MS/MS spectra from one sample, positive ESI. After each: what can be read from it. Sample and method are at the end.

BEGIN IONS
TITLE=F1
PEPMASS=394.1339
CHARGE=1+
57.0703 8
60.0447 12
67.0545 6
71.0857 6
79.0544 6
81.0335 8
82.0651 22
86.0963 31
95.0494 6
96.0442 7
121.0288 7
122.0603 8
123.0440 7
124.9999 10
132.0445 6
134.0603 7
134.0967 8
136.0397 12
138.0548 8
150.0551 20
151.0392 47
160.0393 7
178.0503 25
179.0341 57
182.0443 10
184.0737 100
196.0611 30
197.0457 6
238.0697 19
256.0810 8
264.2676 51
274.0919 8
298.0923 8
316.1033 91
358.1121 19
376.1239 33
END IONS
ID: Neutral losses: H2O to 376.1239, 2 H2O to 358.1121. By mass alone: 138.0548 C7H8NO2+, 134.0967 C9H12N+, 123.0440 C7H7O2+, 122.0603 C7H8NO+, 96.0442 C5H6NO+, 95.0494 C6H7O+, 86.0963 C5H12N+, 82.0651 C5H8N+, 81.0335 C5H5O+, 79.0544 C6H7+, 71.0857 C5H11+, 67.0545 C5H7+, 60.0447 C2H6NO+, 57.0703 C4H9+. tR 3.3 min.

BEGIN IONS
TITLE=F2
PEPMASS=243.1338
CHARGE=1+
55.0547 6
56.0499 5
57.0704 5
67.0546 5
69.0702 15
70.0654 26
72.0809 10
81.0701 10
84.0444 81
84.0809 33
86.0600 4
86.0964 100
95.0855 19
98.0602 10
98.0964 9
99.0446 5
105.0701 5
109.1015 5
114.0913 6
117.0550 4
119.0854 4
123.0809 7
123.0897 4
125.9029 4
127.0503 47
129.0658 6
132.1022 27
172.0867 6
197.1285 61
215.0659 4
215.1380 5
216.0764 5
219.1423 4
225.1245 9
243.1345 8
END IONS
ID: C11H19N2O4+; most likely C11H18N2O4 as [M+H]+. No structure assigned. A better scan would help confirm this. Confidence 0.75. tR 3.1 min.
Peak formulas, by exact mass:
- 243.1345 C11H19N2O4+ (precursor)
- 197.1285 C10H17N2O2+
- 132.1022 C6H14NO2+
- 129.0658 C5H9N2O2+
- 127.0503 C5H7N2O2+
- 123.0809 C8H11O+
- 117.0550 C5H9O3+
- 114.0913 C6H12NO+
- 109.1015 C8H13+
- 105.0701 C8H9+
- 99.0446 C5H7O2+
- 98.0964 C6H12N+
- 98.0602 C5H8NO+
- 95.0855 C7H11+
- 86.0964 C5H12N+
- 86.0600 C4H8NO+
- 84.0809 C5H10N+
- 84.0444 C4H6NO+
- 81.0701 C6H9+
- 72.0809 C4H10N+
- 70.0654 C4H8N+
- 69.0702 C5H9+
- 67.0546 C5H7+
- 57.0704 C4H9+
- 56.0499 C3H6N+
- 55.0547 C4H7+
Chance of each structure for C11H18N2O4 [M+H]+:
- 3-(5-butan-2-yl-3,6-dioxopiperazin-2-yl)propanoic acid, CCC(C)C1NC(=O)C(CCC(=O)O)NC1=O 0.06
- PyroglutamylIsoleucine, CCC(C)C(NC(=O)C1CCC(=O)N1)C(=O)O 0.05
- Pyroglutamylleucine, CC(C)CC(NC(=O)C1CCC(=O)N1)C(=O)O 0.04
- not listed 0.85

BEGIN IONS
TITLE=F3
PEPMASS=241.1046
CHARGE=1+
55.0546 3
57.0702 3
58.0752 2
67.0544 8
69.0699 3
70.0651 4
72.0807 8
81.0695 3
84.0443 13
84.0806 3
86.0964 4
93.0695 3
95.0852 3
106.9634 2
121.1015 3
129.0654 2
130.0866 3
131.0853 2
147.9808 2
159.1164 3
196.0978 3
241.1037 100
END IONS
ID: By mass alone: 131.0853 C10H11+, 130.0866 C6H12NO2+, 95.0852 C7H11+, 86.0964 C5H12N+, 84.0806 C5H10N+, 84.0443 C4H6NO+, 81.0695 C6H9+, 72.0807 C4H10N+, 70.0651 C4H8N+, 69.0699 C5H9+, 67.0544 C5H7+, 57.0702 C4H9+, 55.0546 C4H7+. Possible markers: 86.0964 (leucine or isoleucine immonium), 84.0806 (lysine or pipecolate immonium), 84.0443 (glutamate or glutamine fragment). tR 3.5 min.

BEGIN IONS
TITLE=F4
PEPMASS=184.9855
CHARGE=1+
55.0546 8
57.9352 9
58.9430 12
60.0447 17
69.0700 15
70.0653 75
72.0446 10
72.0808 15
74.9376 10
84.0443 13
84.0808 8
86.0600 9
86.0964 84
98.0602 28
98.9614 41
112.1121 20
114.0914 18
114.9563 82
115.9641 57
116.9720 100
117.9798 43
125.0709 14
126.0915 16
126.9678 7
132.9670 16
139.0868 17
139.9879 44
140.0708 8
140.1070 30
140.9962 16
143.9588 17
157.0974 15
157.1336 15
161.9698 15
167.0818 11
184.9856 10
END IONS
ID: Likely inorganic or metal-containing ion. Confidence 0.80. tR 2.9 min.

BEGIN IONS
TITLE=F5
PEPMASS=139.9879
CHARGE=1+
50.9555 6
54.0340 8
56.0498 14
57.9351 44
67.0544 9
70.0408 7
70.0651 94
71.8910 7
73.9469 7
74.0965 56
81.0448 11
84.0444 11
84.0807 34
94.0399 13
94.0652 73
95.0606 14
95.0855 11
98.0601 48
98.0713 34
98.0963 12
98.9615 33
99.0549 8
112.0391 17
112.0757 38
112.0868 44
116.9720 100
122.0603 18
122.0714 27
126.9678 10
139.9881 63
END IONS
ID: Not annotated. tR 3.2 min.

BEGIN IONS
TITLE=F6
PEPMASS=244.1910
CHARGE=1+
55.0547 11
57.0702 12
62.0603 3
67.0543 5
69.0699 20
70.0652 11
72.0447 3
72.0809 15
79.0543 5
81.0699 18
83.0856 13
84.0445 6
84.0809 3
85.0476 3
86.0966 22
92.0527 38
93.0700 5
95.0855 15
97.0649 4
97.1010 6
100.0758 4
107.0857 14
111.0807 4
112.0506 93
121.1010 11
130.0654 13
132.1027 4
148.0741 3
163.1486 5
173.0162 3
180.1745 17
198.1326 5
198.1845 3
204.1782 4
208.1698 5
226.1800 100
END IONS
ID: C13H26NO3+; most likely C13H25NO3 as [M+H]+. No structure assigned. Confidence 0.79. tR 2.9 min.
Peak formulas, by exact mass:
- 226.1800 C13H24NO2+
- 208.1698 C13H22NO+
- 180.1745 C12H22N+
- 163.1486 C12H19+
- 121.1010 C9H13+
- 107.0857 C8H11+
- 100.0758 C5H10NO+
- 97.1010 C7H13+
- 95.0855 C7H11+
- 93.0700 C7H9+
- 86.0966 C5H12N+
- 84.0445 C4H6NO+
- 83.0856 C6H11+
- 81.0699 C6H9+
- 79.0543 C6H7+
- 72.0809 C4H10N+
- 70.0652 C4H8N+
- 69.0699 C5H9+
- 67.0543 C5H7+
- 57.0702 C4H9+
- 55.0547 C4H7+

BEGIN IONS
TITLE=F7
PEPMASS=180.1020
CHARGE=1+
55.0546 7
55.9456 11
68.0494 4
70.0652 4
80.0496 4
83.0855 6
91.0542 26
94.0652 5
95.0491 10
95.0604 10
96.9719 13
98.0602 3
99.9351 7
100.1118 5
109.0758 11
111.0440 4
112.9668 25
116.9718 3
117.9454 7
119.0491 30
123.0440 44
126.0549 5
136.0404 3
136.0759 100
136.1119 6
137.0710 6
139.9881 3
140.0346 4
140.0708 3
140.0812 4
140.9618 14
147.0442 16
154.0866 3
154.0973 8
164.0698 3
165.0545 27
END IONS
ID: The ion is C10H14NO2+. A better scan would help confirm this. Confidence 0.90. tR 3.1 min.
Peak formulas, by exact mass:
- 136.1119 C9H14N+
- 136.0759 C8H10NO+
- 126.0549 C6H8NO2+
- 123.0440 C7H7O2+
- 119.0491 C8H7O+
- 111.0440 C6H7O2+
- 95.0491 C6H7O+
- 94.0652 C6H8N+
- 91.0542 C7H7+
- 83.0855 C6H11+
- 80.0496 C5H6N+
- 70.0652 C4H8N+
- 55.0546 C4H7+

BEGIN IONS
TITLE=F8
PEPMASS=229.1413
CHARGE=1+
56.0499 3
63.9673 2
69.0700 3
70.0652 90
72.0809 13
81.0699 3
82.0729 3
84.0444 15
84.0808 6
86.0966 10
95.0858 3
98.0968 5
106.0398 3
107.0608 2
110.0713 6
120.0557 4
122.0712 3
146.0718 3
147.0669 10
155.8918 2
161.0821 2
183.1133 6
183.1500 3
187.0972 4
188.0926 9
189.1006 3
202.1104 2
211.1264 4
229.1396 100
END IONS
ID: By mass alone: 110.0713 C5H8N3+, 98.0968 C6H12N+, 86.0966 C5H12N+, 84.0808 C5H10N+, 72.0809 C4H10N+, 70.0652 C4H8N+. Possible markers: 70.0652 (proline immonium). tR 3.8 min.

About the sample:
Mass spectrometer: Q Exactive
This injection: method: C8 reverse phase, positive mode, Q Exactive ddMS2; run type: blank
Project: Mice GIMap Small-Intestine Positive
Accession: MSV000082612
